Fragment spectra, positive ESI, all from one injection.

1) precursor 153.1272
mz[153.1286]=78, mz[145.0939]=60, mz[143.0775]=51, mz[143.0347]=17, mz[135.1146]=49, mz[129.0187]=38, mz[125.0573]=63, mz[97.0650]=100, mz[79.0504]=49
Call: The ion is C10H17O+. Possibly formed in the source. tR 5.4 min.

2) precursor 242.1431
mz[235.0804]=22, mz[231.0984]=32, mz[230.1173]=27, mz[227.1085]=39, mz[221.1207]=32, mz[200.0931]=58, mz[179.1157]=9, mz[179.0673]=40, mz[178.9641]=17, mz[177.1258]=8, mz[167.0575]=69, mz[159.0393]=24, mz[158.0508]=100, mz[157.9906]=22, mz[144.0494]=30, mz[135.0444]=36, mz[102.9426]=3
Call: The ion is C10H20N5S+. Much of the strong signal is not assigned to this ion. tR 5.6 min.

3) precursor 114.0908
mz[114.0912]=100 C6H12NO+ (precursor), mz[112.0277]=10, mz[96.0818]=21 C6H10N+
Call: Ion C6H12NO+, likely [M+H]+ of C6H11NO; structure open. This scan alone may not settle the call. tR 5.1 min.

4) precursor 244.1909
mz[228.1679]=11, mz[227.1651]=100 C13H23O3+, mz[227.1303]=6, mz[214.1409]=6, mz[213.1493]=19 C12H21O3+, mz[211.1376]=7, mz[210.1590]=10, mz[209.1540]=71 C13H21O2+, mz[201.1456]=7, mz[196.1443]=9, mz[195.1372]=17 C12H19O2+, mz[190.1052]=8, mz[177.1288]=16 C12H17O+, mz[156.1145]=6, mz[153.1275]=26 C10H17O+ (*C1CCC(=O)C1CCCCC), mz[153.0928]=9, mz[151.1135]=12, mz[149.1327]=43 C11H17+, mz[135.1154]=19 C10H15+, mz[111.0807]=8 C7H11O+, mz[97.0645]=7 C6H9O+, mz[93.0720]=13
Call: [M+NH4]+ of C13H22O3, probably Methyl dihydrojasmonate, CCCCCC1C(=O)CCC1CC(=O)OC. tR 5.4 min.
Possible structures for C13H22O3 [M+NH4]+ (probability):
- Methyl dihydrojasmonate, CCCCCC1C(=O)CCC1CC(=O)OC: 0.79
- methyl 2-(3-oxo-4-pentylcyclopentyl)acetate, CCCCCC1CC(CC(=O)OC)CC1=O: 0.04
- none of these: 0.17

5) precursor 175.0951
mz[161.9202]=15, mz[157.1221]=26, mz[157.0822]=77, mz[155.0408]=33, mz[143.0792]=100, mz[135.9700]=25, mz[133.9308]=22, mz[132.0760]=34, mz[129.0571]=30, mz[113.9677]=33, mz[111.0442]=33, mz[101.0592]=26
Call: The ion is C8H15O4+. This scan alone may not settle the call. Much of the strong signal is not assigned to this ion. tR 5.1 min.

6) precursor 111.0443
mz[111.0442]=93 C6H7O2+ (precursor), mz[93.8578]=5, mz[93.0373]=4, mz[87.0004]=4, mz[84.0530]=7, mz[83.1191]=3, mz[83.0493]=100 C5H7O+
Call: Ion C6H7O2+, likely [M+H]+ of C6H6O2; structure open. This scan alone may not settle the call. tR 5.5 min.
Possible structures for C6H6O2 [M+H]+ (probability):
- 5-Methylfurfural, Cc1ccc(C=O)o1: 0.19
- none of these: 0.81

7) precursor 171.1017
mz[171.1028]=4 C9H15O3+ (precursor), mz[147.0648]=21, mz[130.0724]=4, mz[130.0562]=3, mz[129.1244]=5, mz[129.0552]=100 C6H9O3+, mz[118.0725]=5, mz[112.9682]=4, mz[112.0594]=5, mz[111.1165]=4, mz[111.0433]=34 C6H7O2+, mz[102.0623]=4, mz[101.8643]=3, mz[101.0607]=65 C5H9O2+, mz[84.9947]=3, mz[83.0460]=7, mz[74.9169]=3
Call: The ion is C9H15O3+. This scan alone may not settle the call. tR 5.4 min.

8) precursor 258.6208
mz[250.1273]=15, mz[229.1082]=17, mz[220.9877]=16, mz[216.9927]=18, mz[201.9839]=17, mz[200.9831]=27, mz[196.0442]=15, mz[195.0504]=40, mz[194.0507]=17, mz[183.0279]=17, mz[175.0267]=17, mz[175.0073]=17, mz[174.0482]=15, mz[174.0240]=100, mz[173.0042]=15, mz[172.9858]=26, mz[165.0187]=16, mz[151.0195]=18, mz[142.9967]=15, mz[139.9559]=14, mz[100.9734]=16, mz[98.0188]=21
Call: No annotation. tR 5.5 min.

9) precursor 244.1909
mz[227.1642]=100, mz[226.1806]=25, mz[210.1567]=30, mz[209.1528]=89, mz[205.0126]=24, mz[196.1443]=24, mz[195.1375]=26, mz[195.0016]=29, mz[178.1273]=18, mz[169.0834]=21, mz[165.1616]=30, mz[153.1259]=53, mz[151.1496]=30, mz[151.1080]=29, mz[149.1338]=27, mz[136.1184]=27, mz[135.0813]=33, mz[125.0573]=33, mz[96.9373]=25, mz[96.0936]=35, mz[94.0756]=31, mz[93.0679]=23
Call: The ion is C13H26NO3+. Much of the strong signal is not assigned to this ion. tR 5.4 min.

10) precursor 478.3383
mz[253.1397]=6, mz[249.1892]=3, mz[248.1849]=11 C12H26NO4+, mz[232.1635]=13, mz[231.1597]=100 C12H23O4+, mz[189.1122]=11 C9H17O4+, mz[172.1034]=9, mz[171.1016]=30 C9H15O3+, mz[147.0659]=6 C6H11O4+, mz[130.0579]=5, mz[129.0545]=27 C6H9O3+, mz[111.0435]=4 C6H7O2+
Call: Ion formula probably C24H48NO8+. tR 5.6 min.

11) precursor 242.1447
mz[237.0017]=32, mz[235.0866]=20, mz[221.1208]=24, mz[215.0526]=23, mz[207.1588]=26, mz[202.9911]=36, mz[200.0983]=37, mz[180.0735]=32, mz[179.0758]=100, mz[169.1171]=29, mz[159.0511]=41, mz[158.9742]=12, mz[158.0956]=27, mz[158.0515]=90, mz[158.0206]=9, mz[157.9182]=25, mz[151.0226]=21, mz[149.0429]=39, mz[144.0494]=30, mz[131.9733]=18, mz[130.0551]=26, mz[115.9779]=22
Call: Ion formula probably C10H20N5S+. This scan alone may not settle the call. Much of the strong signal is not assigned to this ion. tR 5.7 min.

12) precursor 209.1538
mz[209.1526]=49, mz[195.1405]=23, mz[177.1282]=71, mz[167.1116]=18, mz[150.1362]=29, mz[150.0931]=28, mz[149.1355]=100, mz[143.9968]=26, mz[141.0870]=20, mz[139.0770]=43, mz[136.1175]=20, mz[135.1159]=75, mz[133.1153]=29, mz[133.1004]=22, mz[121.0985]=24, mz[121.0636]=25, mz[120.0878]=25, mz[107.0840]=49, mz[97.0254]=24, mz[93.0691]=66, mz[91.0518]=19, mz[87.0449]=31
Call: Ion C13H21O2+, likely [M+H]+ of C13H20O2; structure open. Much of the strong signal is not assigned to this ion. tR 5.4 min.

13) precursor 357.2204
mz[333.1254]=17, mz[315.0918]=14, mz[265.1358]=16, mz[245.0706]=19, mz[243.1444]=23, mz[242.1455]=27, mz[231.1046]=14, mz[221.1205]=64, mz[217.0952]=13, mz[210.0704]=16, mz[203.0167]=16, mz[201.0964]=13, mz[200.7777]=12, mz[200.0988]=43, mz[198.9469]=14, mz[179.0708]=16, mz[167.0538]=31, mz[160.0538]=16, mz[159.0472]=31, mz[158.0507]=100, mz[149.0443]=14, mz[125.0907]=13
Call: Ranked ion formulas (unconfirmed): C18H33N2O3S+ (59% of fragment height). tR 5.7 min.

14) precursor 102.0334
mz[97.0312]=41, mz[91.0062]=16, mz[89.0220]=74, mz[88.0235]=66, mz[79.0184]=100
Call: Unknown. tR 5.1 min.

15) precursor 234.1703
mz[219.8424]=8, mz[218.1493]=16, mz[217.1422]=29 C11H21O4+, mz[211.1319]=11, mz[207.0528]=16, mz[203.0872]=9, mz[191.1015]=14, mz[175.0954]=30 C8H15O4+, mz[171.2149]=10, mz[171.1019]=23 C9H15O3+, mz[163.0377]=16, mz[163.0200]=23, mz[158.0930]=5, mz[157.0844]=100 C8H13O3+, mz[130.0912]=15, mz[129.0897]=28 C7H13O2+, mz[129.0513]=13, mz[111.0420]=19, mz[101.0604]=32 C5H9O2+
Call: Ion formula probably C11H24NO4+. tR 5.1 min.

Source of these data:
Source given for the study: Homo sapiens
MS platform: maXis
Preparation in this study: Products extracted in 50:50 ethanol/water, dried, resuspended with internal standards (fluconazole, amitriptyline); UPLC C18 column, maXis Q-TOF, positive ESI, data-dependent MS/MS, m/z 80-2000.
Method: UPLC-Q-TOF maXis positive mode
Material: personal beauty product
Data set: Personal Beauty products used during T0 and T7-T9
